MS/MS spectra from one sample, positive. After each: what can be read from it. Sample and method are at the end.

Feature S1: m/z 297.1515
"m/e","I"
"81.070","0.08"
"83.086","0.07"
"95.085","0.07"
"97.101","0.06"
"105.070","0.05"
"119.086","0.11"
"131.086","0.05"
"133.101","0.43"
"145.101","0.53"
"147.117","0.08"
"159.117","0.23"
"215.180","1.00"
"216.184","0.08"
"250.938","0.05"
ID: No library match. Tentative formulas, best first: C16H25O3S+ 0.69. Under C16H25O3S+: fragment formulas: 215.180 C16H23+, 159.117 C12H15+, 147.117 C11H15+, 145.101 C11H13+, 133.101 C10H13+, 131.086 C10H11+, 119.086 C9H11+, 105.070 C8H9+, 97.101 C7H13+, 95.085 C7H11+, 83.086 C6H11+, 81.070 C6H9+. Elutes at 3.7 min.

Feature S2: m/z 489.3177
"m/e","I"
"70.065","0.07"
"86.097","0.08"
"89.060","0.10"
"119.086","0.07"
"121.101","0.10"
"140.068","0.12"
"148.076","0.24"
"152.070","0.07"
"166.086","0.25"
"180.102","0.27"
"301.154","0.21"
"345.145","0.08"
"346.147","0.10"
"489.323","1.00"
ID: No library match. No formula scored well. By mass alone: 121.101 C9H13+, 119.086 C9H11+, 89.060 C4H9O2+, 86.097 C5H12N+, 70.065 C4H8N+. Possible markers: 89.060 (polyethylene glycol unit), 86.097 (leucine or isoleucine immonium), 70.065 (proline immonium). Elutes at 3.5 min.

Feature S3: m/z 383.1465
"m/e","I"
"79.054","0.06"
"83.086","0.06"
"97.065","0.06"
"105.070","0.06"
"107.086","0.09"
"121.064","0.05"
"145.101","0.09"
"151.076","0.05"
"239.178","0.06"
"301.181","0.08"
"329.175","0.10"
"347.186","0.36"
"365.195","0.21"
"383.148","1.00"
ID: Likely formula C20H24O6 ([M+Na]+, ion C20H24NaO6+). Elutes at 3.6 min.

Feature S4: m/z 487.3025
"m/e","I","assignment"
"108.045","0.08","C6H6NO+"
"138.091","0.33","C8H12NO+"
"148.075","0.16","C9H10NO+"
"166.086","0.20","C9H12NO2+"
"168.066","0.37","C8H10NO3+"
"180.102","0.58","C10H14NO2+"
"182.081","0.35","C9H12NO3+"
"301.154","0.13","C17H21N2O3+ loss of C8H18N4O"
"303.172","0.25","C17H23N2O3+ loss of C8H16N4O"
"345.145","1.00",""
"346.149","0.25",""
"349.139","0.36",""
"350.144","0.22",""
"487.307","0.46","C25H39N6O4+ (precursor)"
ID: Ion formula probably C25H39N6O4+. A better scan would help confirm this. Estimated probability 0.61. Elutes at 3.6 min.

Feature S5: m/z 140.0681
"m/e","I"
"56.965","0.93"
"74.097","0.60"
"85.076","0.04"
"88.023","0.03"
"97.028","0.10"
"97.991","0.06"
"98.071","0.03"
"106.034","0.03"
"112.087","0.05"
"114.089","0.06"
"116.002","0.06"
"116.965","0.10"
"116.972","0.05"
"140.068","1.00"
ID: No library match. No formula scored well. Elutes at 3.7 min.

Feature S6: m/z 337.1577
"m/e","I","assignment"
"83.086","0.02",""
"91.054","0.12","C7H7+"
"107.086","0.03",""
"118.086","0.07","C5H12NO2+"
"168.101","0.06","C9H14NO2+ loss of C8H11NOS"
"208.079","0.03",""
"220.079","1.00","C12H14NOS+ loss of C5H11NO2"
"221.083","0.04",""
"227.180","0.08",""
"273.185","0.09",""
"319.147","0.44","C17H23N2O2S+ loss of H2O"
"319.185","0.03",""
"320.150","0.03",""
"337.161","0.08","C17H25N2O3S+ (precursor)"
ID: Likely formula C17H24N2O3S ([M+H]+, ion C17H25N2O3S+). A better scan would help confirm this. Estimated probability 0.71. Elutes at 3.7 min.

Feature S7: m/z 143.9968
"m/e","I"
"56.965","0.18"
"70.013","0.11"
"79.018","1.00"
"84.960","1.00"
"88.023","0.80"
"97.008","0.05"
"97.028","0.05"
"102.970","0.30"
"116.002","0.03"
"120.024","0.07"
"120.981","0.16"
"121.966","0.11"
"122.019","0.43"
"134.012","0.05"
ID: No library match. No formula scored well. By mass alone: 97.028 C5H5O2+, 79.018 C5H3O+. Elutes at 3.7 min.

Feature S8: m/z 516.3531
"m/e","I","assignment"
"55.055","0.06","C4H7+"
"86.096","0.08",""
"168.102","0.07","C9H14NO2+"
"175.111","0.07","C12H15O+"
"180.103","0.09","C10H14NO2+"
"224.091","0.10","C11H14NO4+"
"251.177","0.09",""
"363.269","0.09",""
"369.797","0.06",""
"409.274","0.73",""
"427.284","1.00","C27H39O4+ loss of H11NO4"
"428.285","0.11",""
"445.293","0.44","C27H41O5+ loss of H9NO3"
"514.188","0.07",""
ID: Ion formula probably C27H50NO8+. Likely class: Steroids and steroid derivatives. Estimated probability 0.86. Elutes at 3.5 min.

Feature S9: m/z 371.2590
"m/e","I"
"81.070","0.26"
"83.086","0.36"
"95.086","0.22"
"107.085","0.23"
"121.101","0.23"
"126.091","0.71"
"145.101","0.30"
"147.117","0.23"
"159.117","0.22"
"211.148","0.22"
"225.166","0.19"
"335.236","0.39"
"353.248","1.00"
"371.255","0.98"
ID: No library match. No formula scored well. Neutral losses: H2O to 353.248. By mass alone: 159.117 C12H15+, 147.117 C11H15+, 145.101 C11H13+, 126.091 C7H12NO+, 121.101 C9H13+, 107.085 C8H11+, 95.086 C7H11+, 83.086 C6H11+, 81.070 C6H9+. Elutes at 3.6 min.

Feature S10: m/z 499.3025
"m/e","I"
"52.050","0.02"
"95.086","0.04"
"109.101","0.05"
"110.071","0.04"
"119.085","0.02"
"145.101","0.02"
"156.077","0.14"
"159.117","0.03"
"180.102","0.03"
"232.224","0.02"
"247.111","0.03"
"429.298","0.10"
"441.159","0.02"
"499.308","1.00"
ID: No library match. Tentative formulas, best first: C26H39N6O4+ 0.09. By mass alone: 159.117 C12H15+, 145.101 C11H13+, 119.085 C9H11+, 110.071 C5H8N3+, 109.101 C8H13+, 95.086 C7H11+. Possible markers: 110.071 (histidine immonium). Elutes at 3.8 min.

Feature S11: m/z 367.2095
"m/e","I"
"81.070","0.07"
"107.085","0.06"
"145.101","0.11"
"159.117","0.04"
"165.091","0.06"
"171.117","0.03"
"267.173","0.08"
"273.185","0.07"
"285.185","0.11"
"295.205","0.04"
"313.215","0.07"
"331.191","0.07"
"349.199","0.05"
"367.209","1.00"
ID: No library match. No formula scored well. Neutral losses: H2O to 349.199. By mass alone: 171.117 C13H15+, 159.117 C12H15+, 145.101 C11H13+, 107.085 C8H11+, 81.070 C6H9+. Elutes at 3.7 min.

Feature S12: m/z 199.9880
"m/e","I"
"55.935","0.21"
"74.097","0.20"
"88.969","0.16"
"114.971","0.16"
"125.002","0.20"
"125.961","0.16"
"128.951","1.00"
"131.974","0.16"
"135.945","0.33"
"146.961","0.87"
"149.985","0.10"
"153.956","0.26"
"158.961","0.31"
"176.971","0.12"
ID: Reads as inorganic or metal-containing ion. Estimated probability 0.80. Elutes at 3.7 min.

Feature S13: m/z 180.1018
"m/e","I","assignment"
"56.965","0.16",""
"97.991","0.07",""
"110.096","0.02","C7H12N+ loss of C3H2O2"
"111.969","0.04",""
"116.002","0.08",""
"120.081","0.12","C8H10N+ loss of C2H4O2"
"121.089","0.07","C8H11N+•"
"134.012","0.04",""
"134.096","0.03","C9H12N+ loss of CH2O2"
"136.112","0.04","C9H14N+ loss of CO2"
"138.091","0.14","C8H12NO+ loss of C2H2O"
"157.993","0.03",""
"162.091","0.06","C10H12NO+ loss of H2O"
"180.102","1.00","C10H14NO2+ (precursor)"
ID: Ion formula C10H14NO2+; adduct and structure open. Estimated probability 0.93. Elutes at 3.6 min.

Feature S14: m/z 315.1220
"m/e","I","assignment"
"105.070","0.06","C8H9+"
"107.049","0.21","C7H7O+"
"123.044","0.17","C7H7O2+ loss of C11H12O3"
"133.065","1.00","C9H9O+ loss of C9H10O4"
"134.069","0.05",""
"145.065","0.07","C10H9O+ loss of C8H10O4"
"149.060","0.18","C9H9O2+ loss of C9H10O3"
"165.055","0.09","C9H9O3+ loss of C9H10O2"
"251.107","0.03",""
"261.091","0.03",""
"269.190","0.03",""
"279.101","0.10","C18H15O3+ loss of 2 H2O"
"297.111","0.15","C18H17O4+ loss of H2O"
"315.122","0.03","C18H19O5+ (precursor)"
ID: Tentatively 6-Hydroxyenterolactone, O=C1OCC(Cc2cccc(O)c2)C1Cc1cc(O)ccc1O or a related isomer (C18H18O5, [M+H]+). Likely class: Furanoid lignans. Estimated probability 0.52. Elutes at 3.6 min.
Candidates for C18H18O5 [M+H]+, with the chance of each: 5-Hydroxyenterolactone, O=C1OCC(Cc2cccc(O)c2)C1Cc1cc(O)cc(O)c1 (26%); 4'-Hydroxyenterolactone, O=C1OCC(Cc2ccc(O)c(O)c2)C1Cc1cccc(O)c1 (10%); 4-Hydroxyenterolactone, O=C1OCC(Cc2cccc(O)c2)C1Cc1ccc(O)c(O)c1 (8%); 6'-Hydroxyenterolactone, O=C1OCC(Cc2cc(O)ccc2O)C1Cc1cccc(O)c1 (4%); 6-Hydroxyenterolactone, O=C1OCC(Cc2cccc(O)c2)C1Cc1cc(O)ccc1O (4%); something else (48%)

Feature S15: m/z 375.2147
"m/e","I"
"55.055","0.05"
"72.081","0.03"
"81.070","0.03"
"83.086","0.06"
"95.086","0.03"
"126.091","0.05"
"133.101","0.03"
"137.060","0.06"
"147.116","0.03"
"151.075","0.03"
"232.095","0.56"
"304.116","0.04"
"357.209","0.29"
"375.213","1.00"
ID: Ion formula C20H32NaO5+; adduct and structure open. Elutes at 3.8 min.

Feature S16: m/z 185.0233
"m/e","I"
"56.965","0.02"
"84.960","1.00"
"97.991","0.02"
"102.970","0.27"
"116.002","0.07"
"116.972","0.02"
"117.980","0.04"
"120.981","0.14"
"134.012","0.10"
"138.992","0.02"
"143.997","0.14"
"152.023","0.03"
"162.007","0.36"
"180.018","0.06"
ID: Reads as calcium adduct ion (CaC5H9N2O3+). Estimated probability 0.93. Elutes at 3.6 min.

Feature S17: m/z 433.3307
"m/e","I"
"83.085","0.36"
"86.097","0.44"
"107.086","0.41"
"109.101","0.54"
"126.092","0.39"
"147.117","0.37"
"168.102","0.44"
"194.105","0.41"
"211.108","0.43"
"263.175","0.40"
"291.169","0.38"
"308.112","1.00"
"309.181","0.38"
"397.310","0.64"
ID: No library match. No formula scored well. Neutral losses: 2 H2O to 397.310. By mass alone: 147.117 C11H15+, 126.092 C7H12NO+, 109.101 C8H13+, 107.086 C8H11+, 86.097 C5H12N+, 83.085 C6H11+. Possible markers: 86.097 (leucine or isoleucine immonium). Elutes at 3.7 min.

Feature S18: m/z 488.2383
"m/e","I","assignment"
"133.101","0.07","C10H13+"
"138.091","0.10","C8H12NO+"
"148.075","0.12","C9H10NO+"
"166.086","0.30","C9H12NO2+"
"180.102","0.55","C10H14NO2+"
"194.081","0.18","C10H12NO3+"
"301.155","0.23","C17H21N2O3+ loss of C8H13NO4"
"303.171","0.25","C17H23N2O3+ loss of C8H11NO4"
"319.165","0.12","C17H23N2O4+ loss of C8H11NO3"
"345.144","1.00","C18H21N2O5+ loss of C7H13NO2"
"346.148","0.11",""
"350.143","0.21",""
"362.190","0.29",""
"381.281","0.09",""
ID: Ion formula probably C25H34N3O7+. A better scan would help confirm this. Estimated probability 0.69. Elutes at 3.6 min.

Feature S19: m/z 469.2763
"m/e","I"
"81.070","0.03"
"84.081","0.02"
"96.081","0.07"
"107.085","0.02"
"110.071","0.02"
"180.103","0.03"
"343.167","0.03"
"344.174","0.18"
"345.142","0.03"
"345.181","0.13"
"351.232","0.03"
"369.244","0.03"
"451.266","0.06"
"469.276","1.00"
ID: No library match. Tentative formulas, best first: C21H37N6O6+ 0.11. Neutral losses: H2O to 451.266. By mass alone: 110.071 C5H8N3+, 107.085 C8H11+, 96.081 C6H10N+, 84.081 C5H10N+, 81.070 C6H9+. Elutes at 3.6 min.

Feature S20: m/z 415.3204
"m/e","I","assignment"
"81.070","0.35","C6H9+"
"95.086","0.22","C7H11+"
"107.085","0.28","C8H11+"
"109.101","0.73","C8H13+"
"145.101","0.23","C11H13+"
"147.117","0.24","C11H15+"
"253.196","0.26","C19H25+ loss of C8H18O3"
"271.204","0.26",""
"333.090","0.43",""
"375.101","0.46",""
"379.301","0.32","C27H39O+ loss of 2 H2O"
"393.110","1.00",""
"397.311","0.65","C27H41O2+ loss of H2O"
"415.321","0.69","C27H43O3+ (precursor)"
ID: Ion formula C27H43O3+; adduct and structure open. Likely class: Steroids and steroid derivatives. Estimated probability 0.99. Elutes at 3.7 min.

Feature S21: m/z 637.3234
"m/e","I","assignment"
"271.144","0.05","C16H19N2O2+"
"285.159","0.03",""
"329.149","0.02",""
"343.166","0.35","C19H23N2O4+"
"344.173","1.00","C19H24N2O4+•"
"345.177","0.09",""
"469.257","0.09",""
"512.238","0.05","C27H34N3O7+ loss of C7H11NO"
"637.324","0.18","C34H45N4O8+ (precursor)"
ID: Ion formula probably C34H45N4O8+. This ion alone may not settle the call. Estimated probability 0.51. Elutes at 3.6 min.

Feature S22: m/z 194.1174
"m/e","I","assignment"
"58.066","0.17","C3H8N+ loss of C8H8O2"
"82.065","0.01",""
"94.065","0.04","C6H8N+ loss of C5H8O2"
"107.049","0.02",""
"135.044","0.50","C8H7O2+ loss of C3H9N"
"137.054","0.01",""
"138.055","0.11","C7H8NO2+ loss of C4H8"
"147.117","0.01",""
"148.112","0.04","C10H14N+ loss of CH2O2"
"189.044","0.02",""
"194.118","1.00","C11H16NO2+ (precursor)"
ID: Ion formula C11H16NO2+; adduct and structure open. Estimated probability 1.00. Elutes at 3.7 min.

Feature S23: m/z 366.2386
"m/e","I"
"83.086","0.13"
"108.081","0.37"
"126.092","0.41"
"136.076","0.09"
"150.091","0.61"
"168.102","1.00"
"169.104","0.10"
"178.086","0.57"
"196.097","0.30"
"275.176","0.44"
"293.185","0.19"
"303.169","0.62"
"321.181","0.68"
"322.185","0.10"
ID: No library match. No formula scored well. Neutral losses: C2H7N to 321.181, C3H9NO2 to 275.176. By mass alone: 150.091 C9H12NO+, 136.076 C8H10NO+, 126.092 C7H12NO+, 108.081 C7H10N+, 83.086 C6H11+. Elutes at 3.7 min.

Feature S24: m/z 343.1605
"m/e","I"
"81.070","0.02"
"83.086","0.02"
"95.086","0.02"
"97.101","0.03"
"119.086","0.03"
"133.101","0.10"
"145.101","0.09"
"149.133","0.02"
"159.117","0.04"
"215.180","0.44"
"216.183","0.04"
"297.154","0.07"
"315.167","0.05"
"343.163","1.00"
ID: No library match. No formula scored well. Neutral losses: CO to 315.167. By mass alone: 133.101 C10H13+, 119.086 C9H11+, 97.101 C7H13+. Elutes at 3.6 min.

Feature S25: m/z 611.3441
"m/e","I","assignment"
"83.086","0.03",""
"98.060","0.03",""
"124.076","0.07","C7H10NO+"
"126.091","0.04",""
"142.086","0.06","C7H12NO2+"
"166.086","0.17","C9H12NO2+"
"180.102","0.10","C10H14NO2+"
"285.160","0.03",""
"345.181","1.00","C19H25N2O4+"
"346.183","0.09",""
"470.265","0.50","C26H36N3O5+ loss of C7H11NO2"
"471.269","0.05",""
"486.260","0.30","C26H36N3O6+ loss of C7H11NO"
"611.345","0.61","C33H47N4O7+ (precursor)"
ID: Likely formula C33H46N4O7 ([M+H]+, ion C33H47N4O7+). Likely class: Tetrapyrroles and derivatives. Estimated probability 0.88. Elutes at 3.5 min.
Candidates for C33H46N4O7 [M+H]+, with the chance of each: CCC1C(C=C2NC(Cc3[nH]c(CC4NC(=O)C(C(C)O)=C4C)c(C)c3CCC(=O)O)=C(CCC(=O)O)C2C)NC(=O)C1C (9%); CCC1C(CC2=NC(Cc3[nH]c(CC4NC(=O)C(CCO)=C4C)c(C)c3CCC(=O)O)C(CCC(=O)O)=C2C)NC(=O)C1C (in silico) (7%); CCC1=C(C)C(Cc2[nH]c(Cc3[nH]c(CC4NC(=O)C(C)C4CCO)c(C)c3CCC(=O)O)c(CCC(=O)O)c2C)NC1=O (in silico) (4%); something else (80%)

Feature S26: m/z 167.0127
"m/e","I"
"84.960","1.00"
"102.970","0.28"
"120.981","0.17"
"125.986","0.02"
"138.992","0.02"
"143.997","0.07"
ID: Reads as inorganic or metal-containing ion. Estimated probability 0.80. Elutes at 3.7 min.

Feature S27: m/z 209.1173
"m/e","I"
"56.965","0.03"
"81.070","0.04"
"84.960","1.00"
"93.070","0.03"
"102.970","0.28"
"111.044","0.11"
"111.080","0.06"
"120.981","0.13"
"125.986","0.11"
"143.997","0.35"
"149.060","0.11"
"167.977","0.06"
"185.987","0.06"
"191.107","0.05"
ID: Reads as calcium adduct ion (CaC6H21N2O3+). Estimated probability 0.59. Elutes at 3.5 min.

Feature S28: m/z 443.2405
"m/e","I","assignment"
"81.070","0.04","C6H9+"
"95.086","0.03","C7H11+"
"107.086","0.03","C8H11+"
"109.101","0.04","C8H13+"
"122.071","0.07",""
"135.116","0.03","C10H15+"
"147.044","0.08","C9H7O2+"
"177.054","0.20","C10H9O3+"
"180.101","0.04",""
"267.170","0.04",""
"353.244","0.08","C22H34NaO2+ loss of C2H2O4"
"354.248","0.04",""
"371.255","0.09","C22H36NaO3+ loss of C2O3"
"443.240","1.00","C24H36NaO6+ (precursor)"
ID: Likely formula C24H36O6 ([M+Na]+, ion C24H36NaO6+). A better scan would help confirm this. Estimated probability 0.72. Elutes at 3.6 min.

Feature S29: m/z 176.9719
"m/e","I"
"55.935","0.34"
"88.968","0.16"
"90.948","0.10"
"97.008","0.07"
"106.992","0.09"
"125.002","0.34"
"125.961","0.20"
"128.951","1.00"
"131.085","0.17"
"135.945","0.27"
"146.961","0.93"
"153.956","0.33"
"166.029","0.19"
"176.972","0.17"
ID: Reads as inorganic or metal-containing ion. Estimated probability 0.80. Elutes at 3.6 min.

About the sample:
Organism: Rattus norvegicus
Instrument: maXis
Sample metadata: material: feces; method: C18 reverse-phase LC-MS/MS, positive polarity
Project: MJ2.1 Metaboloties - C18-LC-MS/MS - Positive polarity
